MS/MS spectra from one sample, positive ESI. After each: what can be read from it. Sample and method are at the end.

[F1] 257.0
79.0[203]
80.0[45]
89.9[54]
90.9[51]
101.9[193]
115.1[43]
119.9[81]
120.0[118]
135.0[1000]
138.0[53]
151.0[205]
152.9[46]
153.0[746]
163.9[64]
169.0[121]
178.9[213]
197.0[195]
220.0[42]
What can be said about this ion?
Reads as inorganic or metal-containing ion. (p = 0.80). Eluted at 2.1 min.

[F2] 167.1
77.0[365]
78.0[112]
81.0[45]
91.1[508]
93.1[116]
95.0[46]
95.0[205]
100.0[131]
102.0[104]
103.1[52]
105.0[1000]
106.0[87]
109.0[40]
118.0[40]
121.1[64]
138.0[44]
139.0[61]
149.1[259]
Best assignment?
Likely formula C9H10O3 ([M+H]+, ion C9H11O3+). (p = 0.85). Eluted at 2.0 min.

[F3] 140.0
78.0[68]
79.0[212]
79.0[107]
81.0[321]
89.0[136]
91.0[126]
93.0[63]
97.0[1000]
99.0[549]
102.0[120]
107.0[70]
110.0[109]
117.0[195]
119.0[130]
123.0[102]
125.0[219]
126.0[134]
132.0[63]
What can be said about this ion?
Best ion formula, uncertain: C2H7NO4P+. A better scan would help confirm this. Eluted at 0.5 min.

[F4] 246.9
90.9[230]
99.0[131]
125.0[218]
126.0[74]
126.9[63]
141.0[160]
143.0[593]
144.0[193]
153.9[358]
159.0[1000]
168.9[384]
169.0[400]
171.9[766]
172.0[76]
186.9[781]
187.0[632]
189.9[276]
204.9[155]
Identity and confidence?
Reads as inorganic or metal-containing ion. A better scan would help confirm this. (p = 0.78). Eluted at 2.2 min.

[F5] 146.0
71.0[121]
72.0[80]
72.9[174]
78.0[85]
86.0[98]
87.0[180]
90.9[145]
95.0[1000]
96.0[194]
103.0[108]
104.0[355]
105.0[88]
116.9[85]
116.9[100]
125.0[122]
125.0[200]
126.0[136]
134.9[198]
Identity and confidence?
Reads as inorganic or metal-containing ion. A better scan would help confirm this. (p = 0.66). Eluted at 2.8 min.

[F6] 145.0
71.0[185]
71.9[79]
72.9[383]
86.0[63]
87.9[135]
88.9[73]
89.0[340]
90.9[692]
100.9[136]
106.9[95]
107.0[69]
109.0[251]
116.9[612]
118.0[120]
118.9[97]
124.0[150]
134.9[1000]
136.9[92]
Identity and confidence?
Reads as inorganic or metal-containing ion. (p = 0.80). Eluted at 0.5 min.

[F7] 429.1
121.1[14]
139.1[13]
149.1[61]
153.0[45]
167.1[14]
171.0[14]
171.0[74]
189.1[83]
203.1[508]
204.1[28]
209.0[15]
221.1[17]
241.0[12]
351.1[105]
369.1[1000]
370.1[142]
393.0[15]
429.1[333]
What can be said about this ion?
Tentatively 8-O-acetylharpagide, CC(=O)OC1(C)CC(O)C2(O)C=COC(OC3OC(CO)C(O)C(O)C3O)C12 or a related isomer (C17H26O11, [M+Na]+). (p = 0.67). Eluted at 2.0 min.
Chance of each structure for C17H26O11 [M+Na]+: 0.35 8-O-acetylharpagide, CC(=O)OC1(C)CC(O)C2(O)C=COC(OC3OC(CO)C(O)C(O)C3O)C12; 0.65 not listed

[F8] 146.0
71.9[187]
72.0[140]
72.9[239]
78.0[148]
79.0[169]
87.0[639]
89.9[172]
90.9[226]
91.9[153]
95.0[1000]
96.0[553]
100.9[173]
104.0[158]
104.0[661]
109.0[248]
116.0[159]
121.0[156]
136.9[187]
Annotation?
Reads as inorganic or metal-containing ion. A better scan would help confirm this. (p = 0.77). Eluted at 1.5 min.

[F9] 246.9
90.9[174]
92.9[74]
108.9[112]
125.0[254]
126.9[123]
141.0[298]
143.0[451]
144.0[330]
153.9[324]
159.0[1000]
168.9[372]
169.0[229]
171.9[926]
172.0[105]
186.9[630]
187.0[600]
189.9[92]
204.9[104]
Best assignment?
Reads as inorganic or metal-containing ion. A better scan would help confirm this. (p = 0.72). Eluted at 2.7 min.

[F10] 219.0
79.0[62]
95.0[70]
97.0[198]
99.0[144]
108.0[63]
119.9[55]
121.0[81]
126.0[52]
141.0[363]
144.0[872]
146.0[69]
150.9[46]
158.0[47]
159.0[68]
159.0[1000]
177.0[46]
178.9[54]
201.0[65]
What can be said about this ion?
Reads as inorganic or metal-containing ion. A better scan would help confirm this. (p = 0.60). Eluted at 1.2 min.

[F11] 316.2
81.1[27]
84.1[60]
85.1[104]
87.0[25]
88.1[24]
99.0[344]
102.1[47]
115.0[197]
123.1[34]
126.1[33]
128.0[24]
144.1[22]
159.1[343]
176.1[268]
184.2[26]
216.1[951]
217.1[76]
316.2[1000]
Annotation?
Tentatively COC(=O)CCC(=O)OCCN1C(C)(C)CC(O)CC1(C)C (C16H29NO5, [M+H]+). (p = 0.63). Eluted at 1.9 min.
Chance of each structure for C16H29NO5 [M+H]+: 0.63 COC(=O)CCC(=O)OCCN1C(C)(C)CC(O)CC1(C)C; 0.06 C=C(CC(=O)OC)OOCCN1C(C)(C)CC(O)CC1(C)C; 0.03 COC(=O)CCC(=O)OCCN1C(C)(C)CCC(O)C1(C)C; 0.28 not listed

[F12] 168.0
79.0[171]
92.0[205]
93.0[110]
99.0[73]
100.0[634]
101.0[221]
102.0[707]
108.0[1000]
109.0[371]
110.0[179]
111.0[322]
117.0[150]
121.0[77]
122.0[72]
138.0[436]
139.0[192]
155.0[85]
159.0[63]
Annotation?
Probably not a sample metabolite as such: magnesium adduct ion, MgC5H8N2OS+. (p = 0.67). Eluted at 1.7 min.

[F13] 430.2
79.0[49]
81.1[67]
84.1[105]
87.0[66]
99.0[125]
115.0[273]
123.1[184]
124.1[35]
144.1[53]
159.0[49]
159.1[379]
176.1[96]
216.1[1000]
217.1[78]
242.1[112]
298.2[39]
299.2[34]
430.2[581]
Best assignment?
[M+H]+ of C21H35NO8, probably COC(=O)CCC(=O)OCCN1C(C)(C)CC(OC(=O)CCC(=O)OC)CC1(C)C. (p = 0.76). Eluted at 2.4 min.
Chance of each structure for C21H35NO8 [M+H]+: 0.76 COC(=O)CCC(=O)OCCN1C(C)(C)CC(OC(=O)CCC(=O)OC)CC1(C)C; 0.24 not listed

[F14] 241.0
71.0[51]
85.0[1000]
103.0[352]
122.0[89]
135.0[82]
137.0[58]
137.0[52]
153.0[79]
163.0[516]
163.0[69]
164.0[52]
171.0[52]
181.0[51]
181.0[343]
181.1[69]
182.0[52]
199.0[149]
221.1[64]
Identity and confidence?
Reads as inorganic or metal-containing ion. (p = 0.80). Eluted at 3.1 min.

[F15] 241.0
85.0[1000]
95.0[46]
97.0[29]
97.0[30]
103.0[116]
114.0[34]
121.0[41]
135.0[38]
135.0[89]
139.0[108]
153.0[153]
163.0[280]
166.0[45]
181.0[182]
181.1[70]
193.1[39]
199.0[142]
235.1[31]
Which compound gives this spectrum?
Reads as inorganic or metal-containing ion. (p = 0.80). Eluted at 2.8 min.

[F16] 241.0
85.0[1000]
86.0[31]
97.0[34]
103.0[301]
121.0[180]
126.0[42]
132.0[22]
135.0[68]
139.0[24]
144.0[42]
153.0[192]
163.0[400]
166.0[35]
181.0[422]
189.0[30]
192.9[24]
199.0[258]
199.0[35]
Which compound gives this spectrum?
Reads as inorganic or metal-containing ion. (p = 0.80). Eluted at 0.9 min.

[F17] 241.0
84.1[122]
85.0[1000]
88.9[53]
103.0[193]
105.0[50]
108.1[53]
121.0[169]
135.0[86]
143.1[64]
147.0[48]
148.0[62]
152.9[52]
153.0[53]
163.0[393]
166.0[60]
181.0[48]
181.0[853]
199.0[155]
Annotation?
Reads as inorganic or metal-containing ion. (p = 0.80). Eluted at 1.9 min.

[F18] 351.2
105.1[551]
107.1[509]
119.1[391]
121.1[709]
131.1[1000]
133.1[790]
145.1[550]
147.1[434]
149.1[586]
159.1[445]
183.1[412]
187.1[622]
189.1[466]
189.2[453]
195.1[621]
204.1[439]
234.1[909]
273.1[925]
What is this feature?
Likely formula C20H30O5 ([M+H]+, ion C20H31O5+). (p = 0.74). Eluted at 2.6 min.
Chance of each structure for C20H30O5 [M+H]+: 0.15 C=C1CCC2C(C)(CO)C(O)CCC2(C)C1CC(O)C1=CCOC1=O; 0.04 14-deoxy-11-hydroxyandrographolide, C=C1CCC2C(C)(CO)C(O)CCC2(C)C1C(O)CC1=CCOC1=O; 0.81 not listed

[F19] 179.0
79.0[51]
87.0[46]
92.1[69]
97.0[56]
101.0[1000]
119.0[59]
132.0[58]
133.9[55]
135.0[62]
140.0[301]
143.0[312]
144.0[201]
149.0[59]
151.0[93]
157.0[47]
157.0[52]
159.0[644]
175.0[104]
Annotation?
Best ion formula, uncertain: C4H12NaO2S2+. A better scan would help confirm this. Eluted at 1.3 min.

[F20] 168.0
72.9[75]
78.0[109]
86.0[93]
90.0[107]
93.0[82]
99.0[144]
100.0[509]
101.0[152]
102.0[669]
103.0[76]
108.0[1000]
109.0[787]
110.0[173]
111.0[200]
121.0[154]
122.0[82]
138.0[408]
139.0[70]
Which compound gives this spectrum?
Probably not a sample metabolite as such: magnesium adduct ion, MgC5H8N2OS+. (p = 0.67). Eluted at 2.5 min.

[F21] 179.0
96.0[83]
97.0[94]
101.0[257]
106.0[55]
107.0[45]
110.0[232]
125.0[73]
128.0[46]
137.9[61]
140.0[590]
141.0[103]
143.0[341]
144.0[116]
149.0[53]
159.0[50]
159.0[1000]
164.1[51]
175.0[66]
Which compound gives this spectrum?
Best ion formula, uncertain: C4H12NaO2S2+. A better scan would help confirm this. Eluted at 1.9 min.

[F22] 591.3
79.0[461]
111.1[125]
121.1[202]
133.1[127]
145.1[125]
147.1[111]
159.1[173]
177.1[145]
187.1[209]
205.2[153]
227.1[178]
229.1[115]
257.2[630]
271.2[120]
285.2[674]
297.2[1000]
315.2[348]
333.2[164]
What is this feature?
Best ion formula, uncertain: C31H43O11+. This ion alone may not settle the call. (p = 0.59). Eluted at 2.4 min.

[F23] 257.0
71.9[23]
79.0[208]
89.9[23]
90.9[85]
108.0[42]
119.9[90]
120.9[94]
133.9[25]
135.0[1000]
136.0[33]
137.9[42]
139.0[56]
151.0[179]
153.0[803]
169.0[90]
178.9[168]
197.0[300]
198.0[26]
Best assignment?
Reads as inorganic or metal-containing ion. (p = 0.80). Eluted at 0.7 min.

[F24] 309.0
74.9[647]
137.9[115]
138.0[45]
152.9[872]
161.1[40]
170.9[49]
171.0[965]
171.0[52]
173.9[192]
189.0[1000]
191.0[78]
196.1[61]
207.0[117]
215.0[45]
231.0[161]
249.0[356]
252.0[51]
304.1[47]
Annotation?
Reads as inorganic or metal-containing ion. (p = 0.80). Eluted at 3.0 min.

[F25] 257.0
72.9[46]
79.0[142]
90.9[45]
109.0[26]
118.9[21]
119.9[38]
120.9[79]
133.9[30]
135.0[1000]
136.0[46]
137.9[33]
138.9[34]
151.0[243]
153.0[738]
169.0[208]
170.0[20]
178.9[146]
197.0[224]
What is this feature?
Reads as inorganic or metal-containing ion. (p = 0.80). Eluted at 1.5 min.

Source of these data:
Acquired on: Maxis II HD Bruker q-TOF
Run type: standard
Project: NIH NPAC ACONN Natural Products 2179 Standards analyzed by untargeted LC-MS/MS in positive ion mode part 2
